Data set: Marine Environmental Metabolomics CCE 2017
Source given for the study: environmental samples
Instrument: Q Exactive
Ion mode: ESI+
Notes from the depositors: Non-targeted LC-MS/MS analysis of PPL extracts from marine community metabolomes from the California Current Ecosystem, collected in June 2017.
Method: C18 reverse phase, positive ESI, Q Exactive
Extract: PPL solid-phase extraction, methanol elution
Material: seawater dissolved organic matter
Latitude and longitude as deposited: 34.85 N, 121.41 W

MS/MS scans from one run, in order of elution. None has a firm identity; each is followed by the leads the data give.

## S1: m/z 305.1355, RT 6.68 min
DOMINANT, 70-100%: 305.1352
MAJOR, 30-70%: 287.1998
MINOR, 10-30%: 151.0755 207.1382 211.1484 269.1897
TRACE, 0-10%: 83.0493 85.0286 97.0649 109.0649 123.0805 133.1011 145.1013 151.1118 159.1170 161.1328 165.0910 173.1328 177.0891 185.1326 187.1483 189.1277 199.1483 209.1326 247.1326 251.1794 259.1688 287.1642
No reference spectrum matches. No formula scored well. Small ions: 173.1328 C13H17+, 161.1328 C12H17+, 159.1170 C12H15+, 151.1118 C10H15O+, 151.0755 C9H11O2+, 123.0805 C8H11O+, 109.0649 C7H9O+, 97.0649 C6H9O+, 85.0286 C4H5O2+, 83.0493 C5H7O+.

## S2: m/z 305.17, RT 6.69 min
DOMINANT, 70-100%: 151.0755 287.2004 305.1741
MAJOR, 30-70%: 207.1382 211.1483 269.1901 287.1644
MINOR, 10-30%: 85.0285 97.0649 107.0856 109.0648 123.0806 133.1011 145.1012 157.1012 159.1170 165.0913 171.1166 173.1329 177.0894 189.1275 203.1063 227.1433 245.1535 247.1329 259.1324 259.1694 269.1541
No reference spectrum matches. No formula scored well. Small ions: 173.1329 C13H17+, 159.1170 C12H15+, 123.0806 C8H11O+, 109.0648 C7H9O+, 107.0856 C8H11+, 97.0649 C6H9O+, 85.0285 C4H5O2+.

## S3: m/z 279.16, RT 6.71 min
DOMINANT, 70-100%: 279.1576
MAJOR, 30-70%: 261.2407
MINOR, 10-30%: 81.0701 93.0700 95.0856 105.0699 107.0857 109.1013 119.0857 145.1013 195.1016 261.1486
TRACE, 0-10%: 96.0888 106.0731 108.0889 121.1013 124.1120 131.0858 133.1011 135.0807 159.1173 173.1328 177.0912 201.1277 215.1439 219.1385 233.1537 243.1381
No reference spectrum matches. No formula scored well. Small ions: 173.1328 C13H17+, 159.1173 C12H15+, 135.0807 C9H11O+, 131.0858 C10H11+, 124.1120 C8H14N+, 121.1013 C9H13+, 119.0857 C9H11+, 109.1013 C8H13+, 107.0857 C8H11+, 105.0699 C8H9+, 95.0856 C7H11+, 93.0700 C7H9+, 81.0701 C6H9+.
